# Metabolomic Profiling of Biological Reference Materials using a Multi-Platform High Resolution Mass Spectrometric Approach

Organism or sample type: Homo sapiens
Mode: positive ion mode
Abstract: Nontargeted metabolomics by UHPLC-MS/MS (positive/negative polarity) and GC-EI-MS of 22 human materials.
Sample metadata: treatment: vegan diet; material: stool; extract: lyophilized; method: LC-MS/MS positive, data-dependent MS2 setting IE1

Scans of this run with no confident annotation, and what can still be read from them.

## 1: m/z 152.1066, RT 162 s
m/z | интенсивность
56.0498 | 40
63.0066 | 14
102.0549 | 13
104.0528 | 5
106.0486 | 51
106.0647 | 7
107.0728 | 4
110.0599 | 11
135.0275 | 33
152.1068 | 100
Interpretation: Ion C9H14NO+, likely [M+H]+ of C9H13NO; structure open.

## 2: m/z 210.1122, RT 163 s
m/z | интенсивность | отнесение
80.0494 | 16 | C5H6N+
85.0647 | 8 | C5H9O+
136.0759 | 1 | C8H10NO+ (loss of C3H6O2)
164.0704 | 8 | C9H10NO2+ (loss of C2H6O)
164.1070 | 10 | C10H14NO+ (loss of CH2O2)
166.0863 | 4 | C9H12NO2+ (loss of C2H4O)
169.0354 | 10 | 
192.0639 | 2 | 
192.1132 | 1 | 
210.1121 | 100 | C11H16NO3+ (precursor)
Interpretation: Ion C11H16NO3+, likely [M]+ of C11H16NO3; structure open. Confidence 0.81.
Structure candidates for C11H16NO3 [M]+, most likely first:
  15% O=C(O)C(O)CCCC[n+]1ccccc1 (in silico)
  85% none of these

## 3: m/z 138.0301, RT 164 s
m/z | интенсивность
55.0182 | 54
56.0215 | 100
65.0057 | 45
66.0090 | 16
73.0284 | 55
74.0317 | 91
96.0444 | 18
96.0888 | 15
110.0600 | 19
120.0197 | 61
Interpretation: Composition C4H9O3S+; not identified further. The selected precursor is its M+1 isotope peak.

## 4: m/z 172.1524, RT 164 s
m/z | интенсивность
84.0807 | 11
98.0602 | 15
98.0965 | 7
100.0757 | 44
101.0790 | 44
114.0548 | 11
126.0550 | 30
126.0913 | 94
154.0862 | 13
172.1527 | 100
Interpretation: Composition C9H19N2O+; not identified further. The selected precursor is its M+1 isotope peak. Confidence 0.98.

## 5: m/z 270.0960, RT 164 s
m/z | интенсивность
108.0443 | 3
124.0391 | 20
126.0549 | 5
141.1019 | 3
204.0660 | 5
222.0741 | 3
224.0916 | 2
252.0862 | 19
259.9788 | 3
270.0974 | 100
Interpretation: Neutral losses: H2O to 252.0862, CH2O2 to 224.0916, C6H10O4 to 124.0391, C6H10O5 to 108.0443. Formula candidates: C12H16NO6+ (57% of fragment height). The first would be C12H15NO6 as [M+H]+. Assuming C12H16NO6+: fragments: 252.0862 C12H14NO5+, 224.0916 C11H14NO4+, 204.0660 C11H10NO3+, 126.0549 C6H8NO2+, 124.0391 C6H6NO2+, 108.0443 C6H6NO+. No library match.

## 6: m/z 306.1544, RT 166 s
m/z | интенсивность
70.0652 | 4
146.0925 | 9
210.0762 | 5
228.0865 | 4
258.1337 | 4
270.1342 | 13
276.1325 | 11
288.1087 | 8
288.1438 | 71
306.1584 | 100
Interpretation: Neutral losses: H2O to 288.1438, 2 H2O to 270.1342. Formula candidates: C13H24NO7+ (59% of fragment height). The first would be C13H23NO7 as [M+H]+. Assuming C13H24NO7+: assigned ions: 288.1438 C13H22NO6+, 270.1342 C13H20NO5+, 258.1337 C12H20NO5+, 228.0865 C10H14NO5+, 210.0762 C10H12NO4+, 70.0652 C4H8N+. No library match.

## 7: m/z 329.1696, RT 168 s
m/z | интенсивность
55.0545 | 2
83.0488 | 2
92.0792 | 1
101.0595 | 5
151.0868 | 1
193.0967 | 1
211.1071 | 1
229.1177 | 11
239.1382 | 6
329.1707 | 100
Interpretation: Small ions: 151.0868 C8H11N2O+, 101.0595 C5H9O2+, 83.0488 C5H7O+, 55.0545 C4H7+. Formula candidates: C15H25N2O6+ (92% of fragment height). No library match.

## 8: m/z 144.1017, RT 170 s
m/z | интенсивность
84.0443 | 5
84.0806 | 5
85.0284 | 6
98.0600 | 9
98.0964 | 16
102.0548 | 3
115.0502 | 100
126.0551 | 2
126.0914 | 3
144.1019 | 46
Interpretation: Composition C7H14NO2+; not identified further. Some main peaks are unassigned, so the spectrum may be mixed.

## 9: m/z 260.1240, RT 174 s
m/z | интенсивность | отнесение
81.0336 | 1 | C5H5O+
86.0602 | 1 | C4H8NO+
146.0927 | 7 | C5H12N3O2+
174.0863 | 2 | C6H12N3O3+ (loss of C4H6O2)
182.1184 | 1 | 
186.1098 | 1 | 
200.1032 | 3 | C8H14N3O3+ (loss of C2H4O2)
242.1125 | 13 | C10H16N3O4+ (loss of H2O)
242.1393 | 7 | 
260.1245 | 100 | C10H18N3O5+ (precursor)
Interpretation: Tentative composition C10H18N3O5+. Confidence 0.80.

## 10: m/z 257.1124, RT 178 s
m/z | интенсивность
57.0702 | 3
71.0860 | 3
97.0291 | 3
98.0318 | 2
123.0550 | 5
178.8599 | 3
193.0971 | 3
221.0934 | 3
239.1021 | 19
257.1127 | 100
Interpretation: Neutral losses: H2O to 239.1021, CH2O2 + H2O to 193.0971. Formula candidates: C11H17N2O5+ (49% of fragment height). The first would be C11H16N2O5 as [M+H]+. Assuming C11H17N2O5+: fragment formulas: 239.1021 C11H15N2O4+, 193.0971 C10H13N2O2+, 123.0550 C6H7N2O+, 97.0291 C5H5O2+, 71.0860 C5H11+, 57.0702 C4H9+. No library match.

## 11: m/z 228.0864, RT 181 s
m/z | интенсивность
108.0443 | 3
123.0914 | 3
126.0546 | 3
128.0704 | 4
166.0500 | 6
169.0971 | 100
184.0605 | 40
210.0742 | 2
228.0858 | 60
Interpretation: Composition C10H14NO5+; not identified further. Another ion of the same compound would help confirm this.

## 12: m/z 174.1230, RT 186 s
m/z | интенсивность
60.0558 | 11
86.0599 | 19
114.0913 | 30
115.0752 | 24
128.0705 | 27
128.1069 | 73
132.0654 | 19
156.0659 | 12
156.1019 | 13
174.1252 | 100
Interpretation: Formula candidates: C7H16N3O2+ (70% of fragment height). The first would be C7H15N3O2 as [M+H]+. Assuming C7H16N3O2+: fragment formulas: 128.0705 C6H10NO2+, 115.0752 C6H11O2+, 114.0913 C6H12NO+, 86.0599 C4H8NO+. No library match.

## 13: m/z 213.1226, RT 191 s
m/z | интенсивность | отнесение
70.0652 | 55 | C4H8N+
83.1163 | 4 | 
88.0754 | 11 | C4H10NO+
116.0706 | 15 | C5H10NO2+ (loss of C5H7NO)
125.8934 | 4 | 
185.1285 | 14 | C9H17N2O2+ (loss of CO)
189.0637 | 4 | 
195.0770 | 10 | 
195.1119 | 6 | C10H15N2O2+ (loss of H2O)
213.1225 | 100 | C10H17N2O3+ (precursor)
Interpretation: Tentatively Pro-Pro, O=C(O)C1CCCN1C(=O)C1CCCN1 or a related isomer (C10H16N2O3, [M+H]+). Likely class: Carboxylic acids and derivatives. Confidence 0.57.
Structure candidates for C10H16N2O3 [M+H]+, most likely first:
  57% Pro-Pro, O=C(O)C1CCCN1C(=O)C1CCCN1
  43% none of these

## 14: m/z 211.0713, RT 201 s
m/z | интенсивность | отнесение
116.9660 | 5 | 
122.0715 | 8 | 
126.0551 | 8 | C6H8NO2+ (loss of C3H3NO2)
137.0710 | 26 | C7H9N2O+ (loss of C2H2O3)
139.0977 | 11 | 
139.1222 | 6 | 
144.9608 | 22 | 
165.0660 | 11 | C8H9N2O2+ (loss of CH2O2)
183.0763 | 100 | C8H11N2O3+ (loss of CO)
211.0746 | 19 | 
Interpretation: Tentative composition C9H11N2O4+. Another ion of the same compound would help confirm this. Confidence 0.66.

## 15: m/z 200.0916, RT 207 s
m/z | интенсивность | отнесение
74.0963 | 4 | 
75.0998 | 3 | 
114.0657 | 3 | 
126.0549 | 100 | C6H8NO2+ (loss of C3H6O2)
154.0855 | 4 | C8H12NO2+ (loss of CH2O2)
156.0653 | 2 | 
182.0439 | 2 | 
182.0814 | 3 | 
182.1170 | 3 | 
200.0906 | 57 | C9H14NO4+ (precursor)
Interpretation: Ion C9H14NO4+, likely [M+H]+ of C9H13NO4; structure open. Confidence 0.71.

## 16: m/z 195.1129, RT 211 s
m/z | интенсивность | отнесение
100.0754 | 3 | C5H10NO+ (loss of C5H5NO)
105.0003 | 2 | 
123.0916 | 14 | C7H11N2+ (loss of C3H4O2)
125.0345 | 3 | C5H5N2O2+ (loss of C5H10)
138.0665 | 1 | 
149.0697 | 1 | 
153.0655 | 5 | C7H9N2O2+ (loss of C3H6)
177.0657 | 16 | 
177.1022 | 1 | C10H13N2O+ (loss of H2O)
195.1123 | 100 | C10H15N2O2+ (precursor)
Interpretation: Composition C10H15N2O2+; not identified further. Confidence 0.99.

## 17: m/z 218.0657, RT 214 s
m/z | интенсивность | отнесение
70.0652 | 20 | C4H8N+
74.0600 | 22 | C3H8NO+
112.0864 | 11 | 
116.0707 | 51 | C5H10NO2+
117.0739 | 55 | 
172.0603 | 13 | C7H10NO4+ (loss of CH2O2)
182.0447 | 100 | C8H8NO4+ (loss of 2 H2O)
200.0554 | 40 | C8H10NO5+ (loss of H2O)
200.0912 | 17 | 
200.1282 | 55 | 
Interpretation: Ion C8H12NO6+, likely [M+H]+ of C8H11NO6; structure open. Confidence 0.74.

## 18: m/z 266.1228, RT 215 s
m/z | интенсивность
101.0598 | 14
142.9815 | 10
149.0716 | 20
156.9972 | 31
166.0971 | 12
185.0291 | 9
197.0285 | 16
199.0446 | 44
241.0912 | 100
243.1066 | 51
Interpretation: Small ions: 166.0971 C8H12N3O+, 101.0598 C5H9O2+. No formula scored well. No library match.

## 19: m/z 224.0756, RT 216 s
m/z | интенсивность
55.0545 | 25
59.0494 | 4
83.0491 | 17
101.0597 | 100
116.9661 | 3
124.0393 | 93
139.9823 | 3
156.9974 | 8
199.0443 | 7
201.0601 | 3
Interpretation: Small ions: 124.0393 C6H6NO2+, 83.0491 C5H7O+, 55.0545 C4H7+. No formula scored well. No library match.

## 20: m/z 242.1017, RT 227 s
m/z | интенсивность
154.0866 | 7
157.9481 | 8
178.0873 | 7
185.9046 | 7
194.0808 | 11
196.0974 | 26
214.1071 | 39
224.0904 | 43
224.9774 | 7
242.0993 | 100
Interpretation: Neutral losses: H2O to 224.0904, CO to 214.1071, CH2O2 to 196.0974. Small ions: 154.0866 C8H12NO2+. No formula scored well. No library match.

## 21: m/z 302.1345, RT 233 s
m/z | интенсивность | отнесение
70.0651 | 10 | C4H8N+
238.1172 | 3 | 
256.1071 | 2 | 
256.1288 | 100 | C11H18N3O4+ (loss of CH2O2)
302.1335 | 63 | C12H20N3O6+ (precursor)
Interpretation: Ion C12H20N3O6+, likely [M+H]+ of C12H19N3O6; structure open. Likely class: Carboxylic acids and derivatives. Confidence 0.80.

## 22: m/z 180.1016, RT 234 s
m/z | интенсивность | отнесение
55.0544 | 10 | C4H7+
80.0494 | 43 | C5H6N+
83.0490 | 6 | C5H7O+ (loss of C5H7NO)
101.0595 | 27 | C5H9O2+ (loss of C5H5N)
108.0440 | 4 | C6H6NO+ (loss of C4H8O)
134.0600 | 4 | C8H8NO+ (loss of C2H6O)
137.9870 | 4 | 
140.0338 | 3 | 
152.0704 | 6 | C8H10NO2+ (loss of C2H4)
180.1016 | 100 | C10H14NO2+ (precursor)
Interpretation: Likely carboxybutylpyridinium, O=C(O)CCCC[n+]1ccccc1 (C10H14NO2, [M]+). Confidence 0.74.
Structure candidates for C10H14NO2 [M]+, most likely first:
  74% carboxybutylpyridinium, O=C(O)CCCC[n+]1ccccc1
  26% none of these

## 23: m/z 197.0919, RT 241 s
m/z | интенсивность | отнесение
61.9113 | 1 | 
137.0602 | 3 | C8H9O2+ (loss of CH4N2O)
149.9865 | 1 | 
167.0815 | 16 | C8H11N2O2+ (loss of CH2O)
179.0539 | 7 | 
179.0813 | 6 | C9H11N2O2+ (loss of H2O)
197.0918 | 100 | C9H13N2O3+ (precursor)
Interpretation: Ion C9H13N2O3+, likely [M+H]+ of C9H12N2O3; structure open. Confidence 0.80.

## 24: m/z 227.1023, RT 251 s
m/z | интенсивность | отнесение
70.0652 | 19 | C4H8N+
84.0444 | 37 | C4H6NO+
116.0706 | 100 | C5H10NO2+
142.9659 | 6 | 
142.9777 | 4 | 
179.1179 | 6 | 
181.0968 | 16 | C9H13N2O2+ (loss of CH2O2)
209.0949 | 13 | 
209.1283 | 81 | 
227.1029 | 70 | C10H15N2O4+ (precursor)
Interpretation: [M+H]+ of C10H14N2O4; probably PyroGlu-Pro, O=C1CCC(C(=O)N2CCCC2C(=O)O)N1 or a near isomer. Likely class: Carboxylic acids and derivatives. Confidence 0.78.
Structure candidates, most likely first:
  38% PyroGlu-Pro, O=C1CCC(C(=O)N2CCCC2C(=O)O)N1 as [M+H]+
  6% Glu-Pro, NC(CCC(=O)O)C(=O)N1CCCC1C(=O)O as [M+H-H2O]+
  56% none of these

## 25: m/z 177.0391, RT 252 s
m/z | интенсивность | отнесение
59.0494 | 14 | C3H7O+
63.9569 | 11 | 
110.8543 | 12 | 
113.0232 | 36 | C5H5O3+ (loss of CH2O2 + H2O)
116.9659 | 11 | 
121.1015 | 13 | 
128.9506 | 20 | 
146.9613 | 24 | 
153.9556 | 17 | 
159.0291 | 100 | C6H7O5+ (loss of H2O)
Interpretation: Ion C6H9O6+, likely [M+H]+ of C6H8O6; structure open. Confidence 0.71.

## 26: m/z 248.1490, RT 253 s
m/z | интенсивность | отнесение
99.0442 | 29 | C5H7O2+
114.0912 | 20 | C6H12NO+
157.9663 | 27 | 
158.1176 | 23 | C8H16NO2+ (loss of C3H6O3)
160.0968 | 21 | C7H14NO3+ (loss of C4H8O2)
202.1075 | 94 | C9H16NO4+ (loss of C2H6O)
204.1232 | 100 | C9H18NO4+ (loss of C2H4O)
230.1034 | 18 | 
230.1387 | 72 | C11H20NO4+ (loss of H2O)
248.1494 | 100 | C11H22NO5+ (precursor)
Interpretation: A weak lead: CAR 4:0;O, C11H21NO5, [M+H]+. A better scan would help confirm this. Confidence 0.53.

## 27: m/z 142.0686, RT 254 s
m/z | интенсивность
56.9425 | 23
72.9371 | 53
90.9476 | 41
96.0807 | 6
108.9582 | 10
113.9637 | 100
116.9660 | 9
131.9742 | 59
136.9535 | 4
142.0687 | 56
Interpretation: Tentative composition C7H12NS+. Some main peaks are unassigned, so the spectrum may be mixed.

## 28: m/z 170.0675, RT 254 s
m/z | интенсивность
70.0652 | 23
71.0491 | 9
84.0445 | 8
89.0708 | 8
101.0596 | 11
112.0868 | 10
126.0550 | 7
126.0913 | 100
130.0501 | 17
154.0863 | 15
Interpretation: Small ions: 130.0501 C5H8NO3+, 126.0550 C6H8NO2+, 101.0596 C5H9O2+, 89.0708 C3H9N2O+. No formula scored well. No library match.

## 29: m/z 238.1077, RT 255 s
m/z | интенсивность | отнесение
55.0546 | 7 | C4H7+
83.0493 | 4 | C5H7O+
101.0598 | 22 | C5H9O2+
138.0550 | 31 | C7H8NO2+
192.0649 | 3 | C10H10NO3+ (loss of C2H6O)
192.1239 | 3 | 
214.9872 | 2 | 
220.0604 | 2 | 
232.9966 | 4 | 
238.1073 | 100 | C12H16NO4+ (precursor)
Interpretation: Tentative composition C12H16NO4+. Confidence 0.79.

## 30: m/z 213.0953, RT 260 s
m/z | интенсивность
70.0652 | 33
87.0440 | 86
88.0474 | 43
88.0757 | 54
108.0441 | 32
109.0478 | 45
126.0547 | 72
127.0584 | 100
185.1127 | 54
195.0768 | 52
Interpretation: Tentative composition C10H14NO4+. The selected precursor is its M+1 isotope peak.
